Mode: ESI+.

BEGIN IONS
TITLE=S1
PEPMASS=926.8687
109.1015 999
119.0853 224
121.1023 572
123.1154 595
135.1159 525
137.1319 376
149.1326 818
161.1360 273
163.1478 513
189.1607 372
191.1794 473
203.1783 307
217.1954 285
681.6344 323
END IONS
By mass alone: 163.1478 C12H19+, 149.1326 C11H17+, 137.1319 C10H17+, 119.0853 C9H11+, 109.1015 C8H13+. Elutes at 10.4 min. Energy setting: 20.

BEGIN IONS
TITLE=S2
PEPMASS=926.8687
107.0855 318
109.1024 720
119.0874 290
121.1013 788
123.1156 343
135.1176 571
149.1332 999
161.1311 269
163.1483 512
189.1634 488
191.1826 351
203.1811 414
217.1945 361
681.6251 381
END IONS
By mass alone: 163.1483 C12H19+, 149.1332 C11H17+, 135.1176 C10H15+, 107.0855 C8H11+. Elutes at 10.4 min. Energy setting: 20.

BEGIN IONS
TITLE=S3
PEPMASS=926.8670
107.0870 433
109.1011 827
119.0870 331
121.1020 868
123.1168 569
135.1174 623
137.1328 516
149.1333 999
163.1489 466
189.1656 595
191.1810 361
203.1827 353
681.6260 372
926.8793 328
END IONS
By mass alone: 163.1489 C12H19+, 149.1333 C11H17+, 137.1328 C10H17+, 135.1174 C10H15+, 123.1168 C9H15+, 109.1011 C8H13+. Elutes at 10.4 min. Energy setting: 20.

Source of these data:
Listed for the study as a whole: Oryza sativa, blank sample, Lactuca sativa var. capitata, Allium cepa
Acquired on: Waters Xevo G2 Q-Tof
Sample metadata: organism: Glehnia littoralis; tissue: leaf, stem
Dataset: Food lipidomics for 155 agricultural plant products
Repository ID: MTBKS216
